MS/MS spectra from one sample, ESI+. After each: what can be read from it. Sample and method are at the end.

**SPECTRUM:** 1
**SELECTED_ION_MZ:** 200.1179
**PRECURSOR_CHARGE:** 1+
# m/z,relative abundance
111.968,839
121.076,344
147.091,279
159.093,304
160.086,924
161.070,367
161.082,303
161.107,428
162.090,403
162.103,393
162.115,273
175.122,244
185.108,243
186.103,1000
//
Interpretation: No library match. No formula scored well. Retention 5.8 min.

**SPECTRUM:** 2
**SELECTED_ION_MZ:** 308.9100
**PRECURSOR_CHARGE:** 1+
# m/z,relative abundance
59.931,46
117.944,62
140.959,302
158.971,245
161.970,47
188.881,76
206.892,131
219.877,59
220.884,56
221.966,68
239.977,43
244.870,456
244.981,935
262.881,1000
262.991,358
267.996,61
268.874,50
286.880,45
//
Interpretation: Reads as inorganic or metal-containing ion. (p = 0.80). Retention 14.0 min.

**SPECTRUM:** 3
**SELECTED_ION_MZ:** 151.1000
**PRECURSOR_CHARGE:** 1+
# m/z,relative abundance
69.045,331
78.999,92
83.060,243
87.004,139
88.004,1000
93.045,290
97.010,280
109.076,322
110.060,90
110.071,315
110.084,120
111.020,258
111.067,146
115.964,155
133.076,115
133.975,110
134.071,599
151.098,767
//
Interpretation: Best ion formula, uncertain: C7H11N4+. (p = 0.85). Retention 5.9 min.

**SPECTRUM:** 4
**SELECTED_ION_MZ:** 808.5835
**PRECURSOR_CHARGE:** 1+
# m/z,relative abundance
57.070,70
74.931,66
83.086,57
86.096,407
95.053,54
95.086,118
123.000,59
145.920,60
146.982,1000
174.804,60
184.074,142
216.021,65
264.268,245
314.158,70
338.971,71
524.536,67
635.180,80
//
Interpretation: C44H84NNaO8P+; most likely C44H84NO8P as [M+Na]+. No structure assigned. Class: Glycerophospholipids. (p = 0.80). Retention 13.8 min.

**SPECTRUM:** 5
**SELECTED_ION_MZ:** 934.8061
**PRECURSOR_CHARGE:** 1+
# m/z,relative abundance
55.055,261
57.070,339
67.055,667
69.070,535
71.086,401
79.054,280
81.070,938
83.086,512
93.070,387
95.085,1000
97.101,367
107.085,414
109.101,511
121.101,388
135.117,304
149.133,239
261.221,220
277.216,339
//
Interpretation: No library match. No formula scored well. Retention 3.2 min.

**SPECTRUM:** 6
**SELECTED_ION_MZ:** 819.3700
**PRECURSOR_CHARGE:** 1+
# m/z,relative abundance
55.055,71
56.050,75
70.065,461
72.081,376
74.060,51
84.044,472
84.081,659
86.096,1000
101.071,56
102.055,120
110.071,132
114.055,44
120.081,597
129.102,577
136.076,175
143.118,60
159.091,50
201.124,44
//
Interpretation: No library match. No formula scored well. Retention 10.1 min.

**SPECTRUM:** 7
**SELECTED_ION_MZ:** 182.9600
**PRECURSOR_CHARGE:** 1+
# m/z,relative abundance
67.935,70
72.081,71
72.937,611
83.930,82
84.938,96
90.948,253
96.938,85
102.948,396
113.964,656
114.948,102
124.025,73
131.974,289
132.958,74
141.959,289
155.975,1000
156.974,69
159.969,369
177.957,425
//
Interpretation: Reads as inorganic or metal-containing ion. (p = 0.80). Retention 15.8 min.

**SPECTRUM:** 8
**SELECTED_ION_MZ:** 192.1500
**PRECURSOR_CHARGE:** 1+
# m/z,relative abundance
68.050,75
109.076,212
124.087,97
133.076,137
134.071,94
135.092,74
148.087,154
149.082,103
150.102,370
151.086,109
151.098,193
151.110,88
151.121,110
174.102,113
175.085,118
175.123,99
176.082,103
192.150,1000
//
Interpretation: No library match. No formula scored well. Losses from the precursor: NH3 to 175.123, C3H6 to 150.102, C3H9N to 133.076, C5H8 to 124.087. Retention 5.8 min.

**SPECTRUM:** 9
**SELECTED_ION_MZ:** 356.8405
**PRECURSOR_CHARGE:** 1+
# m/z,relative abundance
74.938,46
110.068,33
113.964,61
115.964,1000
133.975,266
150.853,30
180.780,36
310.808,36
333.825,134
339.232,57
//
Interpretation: Reads as inorganic or metal-containing ion. (p = 0.80). Retention 2.2 min.

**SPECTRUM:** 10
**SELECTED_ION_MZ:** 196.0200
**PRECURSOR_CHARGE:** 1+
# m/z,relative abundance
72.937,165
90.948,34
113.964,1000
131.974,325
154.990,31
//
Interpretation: Reads as inorganic or metal-containing ion. (p = 0.80). Retention 2.3 min.

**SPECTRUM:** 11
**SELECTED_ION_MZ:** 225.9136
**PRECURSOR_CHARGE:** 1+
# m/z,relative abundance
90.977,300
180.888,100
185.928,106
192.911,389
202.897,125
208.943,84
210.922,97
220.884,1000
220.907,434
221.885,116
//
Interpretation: Reads as inorganic or metal-containing ion. (p = 0.65). Retention 14.5 min.

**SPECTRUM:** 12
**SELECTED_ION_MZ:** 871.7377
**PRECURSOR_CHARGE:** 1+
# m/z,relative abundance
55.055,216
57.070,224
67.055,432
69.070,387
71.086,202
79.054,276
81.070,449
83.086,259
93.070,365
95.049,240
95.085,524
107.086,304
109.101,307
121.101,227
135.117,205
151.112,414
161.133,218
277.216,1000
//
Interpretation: Best ion formula, uncertain: C55H99O7+. Another ion of the same compound would help confirm this. (p = 0.76). Retention 3.2 min.

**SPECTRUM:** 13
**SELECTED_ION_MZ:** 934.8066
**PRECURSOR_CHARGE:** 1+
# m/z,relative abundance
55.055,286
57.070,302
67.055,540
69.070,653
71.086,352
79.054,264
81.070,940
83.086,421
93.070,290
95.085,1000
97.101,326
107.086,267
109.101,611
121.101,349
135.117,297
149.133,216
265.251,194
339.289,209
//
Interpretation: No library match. No formula scored well. Retention 2.7 min.

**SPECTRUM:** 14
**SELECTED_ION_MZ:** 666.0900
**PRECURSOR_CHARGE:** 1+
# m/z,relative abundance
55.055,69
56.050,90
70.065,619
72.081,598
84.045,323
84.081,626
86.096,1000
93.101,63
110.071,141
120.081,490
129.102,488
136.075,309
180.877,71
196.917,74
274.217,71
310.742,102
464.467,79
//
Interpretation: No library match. Formula candidates: C19H30N3O19P2+ (score 0.12, explains 84%). Retention 10.1 min.

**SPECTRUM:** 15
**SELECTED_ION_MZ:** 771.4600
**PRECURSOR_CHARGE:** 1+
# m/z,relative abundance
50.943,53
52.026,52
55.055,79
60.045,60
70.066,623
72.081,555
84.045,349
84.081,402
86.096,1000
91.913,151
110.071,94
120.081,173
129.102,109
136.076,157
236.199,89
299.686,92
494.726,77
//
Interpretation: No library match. No formula scored well. Retention 10.2 min.

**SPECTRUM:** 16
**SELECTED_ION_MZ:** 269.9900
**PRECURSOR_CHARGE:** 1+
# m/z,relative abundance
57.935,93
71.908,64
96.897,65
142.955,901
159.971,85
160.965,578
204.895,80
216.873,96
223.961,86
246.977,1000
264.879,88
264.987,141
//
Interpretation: Reads as inorganic or metal-containing ion. (p = 0.80). Retention 6.0 min.

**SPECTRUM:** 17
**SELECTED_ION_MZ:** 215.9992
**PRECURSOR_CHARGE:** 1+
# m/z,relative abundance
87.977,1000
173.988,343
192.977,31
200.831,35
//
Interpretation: Reads as inorganic or metal-containing ion. (p = 0.65). Retention 4.4 min.

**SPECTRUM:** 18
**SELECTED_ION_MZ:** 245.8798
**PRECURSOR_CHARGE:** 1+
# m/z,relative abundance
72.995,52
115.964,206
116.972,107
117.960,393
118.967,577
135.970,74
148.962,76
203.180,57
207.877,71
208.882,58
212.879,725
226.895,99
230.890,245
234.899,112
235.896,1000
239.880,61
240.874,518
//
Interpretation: Reads as inorganic or metal-containing ion. (p = 0.80). Retention 10.3 min.

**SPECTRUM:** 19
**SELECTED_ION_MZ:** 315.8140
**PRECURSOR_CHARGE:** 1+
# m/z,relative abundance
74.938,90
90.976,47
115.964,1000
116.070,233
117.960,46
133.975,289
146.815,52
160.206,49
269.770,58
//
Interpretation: Reads as inorganic or metal-containing ion. (p = 0.80). Retention 10.4 min.

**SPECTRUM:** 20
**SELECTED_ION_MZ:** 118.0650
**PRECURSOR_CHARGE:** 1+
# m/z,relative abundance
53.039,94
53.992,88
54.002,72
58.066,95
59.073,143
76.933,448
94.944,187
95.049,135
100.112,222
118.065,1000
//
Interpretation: Ion formula C8H8N+; adduct and structure open. Retention 3.1 min.

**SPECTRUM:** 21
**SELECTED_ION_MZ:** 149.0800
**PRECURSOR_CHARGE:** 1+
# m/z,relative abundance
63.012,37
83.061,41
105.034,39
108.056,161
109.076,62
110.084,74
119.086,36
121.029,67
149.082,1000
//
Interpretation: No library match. No formula scored well. Retention 3.8 min.

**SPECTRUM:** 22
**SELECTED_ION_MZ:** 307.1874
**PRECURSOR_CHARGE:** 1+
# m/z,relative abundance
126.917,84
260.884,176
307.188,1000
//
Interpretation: Best ion formula, uncertain: C16H28NaO4+. Another ion of the same compound would help confirm this. Retention 10.5 min.

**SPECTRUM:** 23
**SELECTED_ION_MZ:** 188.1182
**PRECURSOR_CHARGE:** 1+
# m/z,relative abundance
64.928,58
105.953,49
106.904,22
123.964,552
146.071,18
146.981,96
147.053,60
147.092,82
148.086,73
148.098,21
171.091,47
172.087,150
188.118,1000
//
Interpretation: Best ion formula, uncertain: C11H14N3+. Another ion of the same compound would help confirm this. Retention 13.8 min.

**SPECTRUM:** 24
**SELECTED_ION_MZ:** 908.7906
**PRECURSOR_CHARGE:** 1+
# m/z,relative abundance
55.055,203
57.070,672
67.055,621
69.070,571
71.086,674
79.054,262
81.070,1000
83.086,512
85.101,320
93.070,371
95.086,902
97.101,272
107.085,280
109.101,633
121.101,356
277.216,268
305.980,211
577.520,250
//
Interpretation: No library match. No formula scored well. Retention 2.7 min.

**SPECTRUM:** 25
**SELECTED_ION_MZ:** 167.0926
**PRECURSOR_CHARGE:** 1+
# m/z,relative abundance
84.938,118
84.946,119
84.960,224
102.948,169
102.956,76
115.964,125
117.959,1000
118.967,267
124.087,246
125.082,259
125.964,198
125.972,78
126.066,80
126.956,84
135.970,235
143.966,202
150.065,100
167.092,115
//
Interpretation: Best ion formula, uncertain: C7H11N4O+. This spectrum alone may not be enough to confirm it. Much of the strong signal is not assigned to this ion. Retention 10.6 min.

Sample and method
MS platform: Q Exactive
This injection: run type: blank
Project: ABX 3D Mouse Plates 22-28
